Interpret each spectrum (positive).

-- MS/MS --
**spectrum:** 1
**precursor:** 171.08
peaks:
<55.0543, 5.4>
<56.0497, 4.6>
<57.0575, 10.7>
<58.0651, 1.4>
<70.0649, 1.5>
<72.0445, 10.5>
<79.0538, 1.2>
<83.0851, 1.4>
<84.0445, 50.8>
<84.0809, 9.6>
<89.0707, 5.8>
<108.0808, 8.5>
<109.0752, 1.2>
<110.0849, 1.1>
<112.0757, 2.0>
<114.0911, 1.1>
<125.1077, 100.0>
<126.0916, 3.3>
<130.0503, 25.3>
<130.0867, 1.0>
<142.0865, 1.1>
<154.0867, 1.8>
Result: Small ions: 108.0808 C7H10N+, 55.0543 C4H7+. tR 333 s.

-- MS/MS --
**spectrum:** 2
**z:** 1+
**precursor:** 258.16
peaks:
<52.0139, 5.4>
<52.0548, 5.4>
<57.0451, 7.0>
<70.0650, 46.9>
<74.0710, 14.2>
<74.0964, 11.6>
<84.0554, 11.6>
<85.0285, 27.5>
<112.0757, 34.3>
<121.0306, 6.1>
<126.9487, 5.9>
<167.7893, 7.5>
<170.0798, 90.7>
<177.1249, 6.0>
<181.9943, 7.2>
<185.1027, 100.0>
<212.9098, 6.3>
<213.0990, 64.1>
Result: Small ions: 112.0757 C6H10NO+, 84.0554 C3H6N3+, 74.0964 C4H12N+, 74.0710 C2H8N3+, 70.0650 C4H8N+, 57.0451 C2H5N2+. Commonly read as 70.0650 (proline immonium), though other structures fit. tR 333 s.

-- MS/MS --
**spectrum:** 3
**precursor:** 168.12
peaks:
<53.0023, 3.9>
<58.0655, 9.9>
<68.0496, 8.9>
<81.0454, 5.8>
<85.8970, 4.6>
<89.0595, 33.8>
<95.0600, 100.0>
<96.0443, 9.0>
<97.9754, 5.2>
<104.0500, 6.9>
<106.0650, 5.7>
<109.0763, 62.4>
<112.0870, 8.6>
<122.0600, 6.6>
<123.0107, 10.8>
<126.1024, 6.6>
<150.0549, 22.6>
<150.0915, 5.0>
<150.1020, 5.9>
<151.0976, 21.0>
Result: Unknown. tR 334 s.

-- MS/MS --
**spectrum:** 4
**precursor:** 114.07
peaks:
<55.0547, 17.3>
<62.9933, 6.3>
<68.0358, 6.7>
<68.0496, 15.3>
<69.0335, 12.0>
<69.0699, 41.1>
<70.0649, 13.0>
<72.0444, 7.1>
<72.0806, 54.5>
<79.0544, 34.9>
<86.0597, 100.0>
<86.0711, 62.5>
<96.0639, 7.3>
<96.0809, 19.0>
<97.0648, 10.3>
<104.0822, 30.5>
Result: Unknown. tR 335 s.

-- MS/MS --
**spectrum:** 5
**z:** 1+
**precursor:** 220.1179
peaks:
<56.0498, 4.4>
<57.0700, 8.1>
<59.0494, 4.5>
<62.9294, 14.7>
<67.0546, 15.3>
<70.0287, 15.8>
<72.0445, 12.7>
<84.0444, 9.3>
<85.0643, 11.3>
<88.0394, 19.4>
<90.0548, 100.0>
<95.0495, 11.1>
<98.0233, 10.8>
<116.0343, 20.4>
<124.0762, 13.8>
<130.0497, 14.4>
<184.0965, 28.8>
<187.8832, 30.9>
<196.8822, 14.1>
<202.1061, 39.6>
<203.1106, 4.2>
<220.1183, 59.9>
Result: Small ions: 130.0497 C5H8NO3+, 116.0343 C4H6NO3+, 90.0548 C3H8NO2+, 88.0394 C3H6NO2+, 85.0643 C5H9O+, 84.0444 C4H6NO+, 72.0445 C3H6NO+, 70.0287 C3H4NO+, 67.0546 C5H7+, 57.0700 C4H9+. tR 336 s.

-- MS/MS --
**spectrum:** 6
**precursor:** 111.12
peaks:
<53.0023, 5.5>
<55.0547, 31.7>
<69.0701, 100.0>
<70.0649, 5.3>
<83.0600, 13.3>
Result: No annotation. tR 337 s.

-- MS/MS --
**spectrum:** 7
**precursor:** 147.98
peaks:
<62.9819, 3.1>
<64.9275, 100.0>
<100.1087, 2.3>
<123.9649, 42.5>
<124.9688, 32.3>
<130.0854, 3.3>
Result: Reads as inorganic or metal-containing ion. tR 339 s.

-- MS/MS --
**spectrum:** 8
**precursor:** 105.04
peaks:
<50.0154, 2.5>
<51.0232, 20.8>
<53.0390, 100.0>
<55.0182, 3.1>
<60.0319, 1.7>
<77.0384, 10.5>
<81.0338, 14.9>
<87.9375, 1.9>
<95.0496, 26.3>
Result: Unassigned. tR 340 s.

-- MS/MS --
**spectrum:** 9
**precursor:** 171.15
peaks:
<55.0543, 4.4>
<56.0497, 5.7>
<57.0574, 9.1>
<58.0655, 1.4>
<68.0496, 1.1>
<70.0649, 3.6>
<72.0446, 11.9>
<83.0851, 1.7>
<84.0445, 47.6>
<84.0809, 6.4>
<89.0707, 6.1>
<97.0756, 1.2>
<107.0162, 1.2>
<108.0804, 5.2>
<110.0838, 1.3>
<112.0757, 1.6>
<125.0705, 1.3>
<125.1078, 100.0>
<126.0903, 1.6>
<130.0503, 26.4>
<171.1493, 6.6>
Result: Small ions: 125.1078 C7H13N2+, 89.0707 C3H9N2O+, 84.0809 C5H10N+, 84.0445 C4H6NO+, 72.0446 C3H6NO+, 56.0497 C3H6N+. Commonly read as 84.0445 (glutamate or glutamine fragment), though other structures fit. tR 340 s.

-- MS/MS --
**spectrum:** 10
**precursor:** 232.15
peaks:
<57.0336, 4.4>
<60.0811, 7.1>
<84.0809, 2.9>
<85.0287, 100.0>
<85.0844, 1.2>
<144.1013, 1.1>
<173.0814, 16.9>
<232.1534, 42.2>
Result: Small ions: 60.0811 C3H10N+. tR 341 s.

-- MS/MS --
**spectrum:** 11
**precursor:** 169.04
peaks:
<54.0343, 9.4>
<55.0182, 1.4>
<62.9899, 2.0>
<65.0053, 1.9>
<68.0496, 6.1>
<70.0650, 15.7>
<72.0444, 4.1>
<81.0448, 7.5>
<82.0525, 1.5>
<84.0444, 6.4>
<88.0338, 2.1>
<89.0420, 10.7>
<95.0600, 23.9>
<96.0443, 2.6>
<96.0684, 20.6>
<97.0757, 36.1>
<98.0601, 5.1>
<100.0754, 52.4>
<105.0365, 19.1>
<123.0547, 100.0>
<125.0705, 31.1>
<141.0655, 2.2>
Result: Small ions: 95.0600 C5H7N2+. tR 342 s.

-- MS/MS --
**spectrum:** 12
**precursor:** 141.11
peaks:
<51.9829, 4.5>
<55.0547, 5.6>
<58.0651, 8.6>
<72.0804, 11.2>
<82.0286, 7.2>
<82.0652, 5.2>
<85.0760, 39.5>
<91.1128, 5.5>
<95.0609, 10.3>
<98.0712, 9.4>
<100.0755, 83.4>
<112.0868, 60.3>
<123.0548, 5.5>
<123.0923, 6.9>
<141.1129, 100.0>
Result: Small ions: 72.0804 C4H10N+, 58.0651 C3H8N+. tR 342 s.

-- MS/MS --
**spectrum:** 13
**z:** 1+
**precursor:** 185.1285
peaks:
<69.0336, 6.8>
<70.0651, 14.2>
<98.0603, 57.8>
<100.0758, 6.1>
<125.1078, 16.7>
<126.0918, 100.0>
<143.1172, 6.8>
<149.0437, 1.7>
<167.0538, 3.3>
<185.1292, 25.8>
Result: Small ions: 126.0918 C7H12NO+, 125.1078 C7H13N2+, 100.0758 C5H10NO+, 98.0603 C5H8NO+, 70.0651 C4H8N+, 69.0336 C4H5O+. tR 343 s.

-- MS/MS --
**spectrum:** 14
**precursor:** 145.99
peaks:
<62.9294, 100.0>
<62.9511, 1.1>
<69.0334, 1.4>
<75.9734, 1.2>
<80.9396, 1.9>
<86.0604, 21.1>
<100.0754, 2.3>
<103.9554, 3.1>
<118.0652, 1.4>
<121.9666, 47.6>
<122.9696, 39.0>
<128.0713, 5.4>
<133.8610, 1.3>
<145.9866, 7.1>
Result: Reads as inorganic or metal-containing ion. tR 344 s.

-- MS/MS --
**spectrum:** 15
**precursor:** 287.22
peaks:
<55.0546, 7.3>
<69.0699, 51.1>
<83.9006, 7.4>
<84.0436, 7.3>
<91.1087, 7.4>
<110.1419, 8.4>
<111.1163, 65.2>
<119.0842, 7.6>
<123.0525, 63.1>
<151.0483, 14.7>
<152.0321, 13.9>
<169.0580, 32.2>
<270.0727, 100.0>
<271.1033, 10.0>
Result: Small ions: 111.1163 C8H15+, 69.0699 C5H9+, 55.0546 C4H7+. tR 345 s.

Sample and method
Sample origin: Homo sapiens
Mass spectrometer: Q Exactive
Extract: chloroform/methanol/water (1:3:1)
Smoking: NonSmoker
Material: urine
Method: pHILIC, Q Exactive, positive mode MS/MS
Clinical group: resistant hypertension patients
Study: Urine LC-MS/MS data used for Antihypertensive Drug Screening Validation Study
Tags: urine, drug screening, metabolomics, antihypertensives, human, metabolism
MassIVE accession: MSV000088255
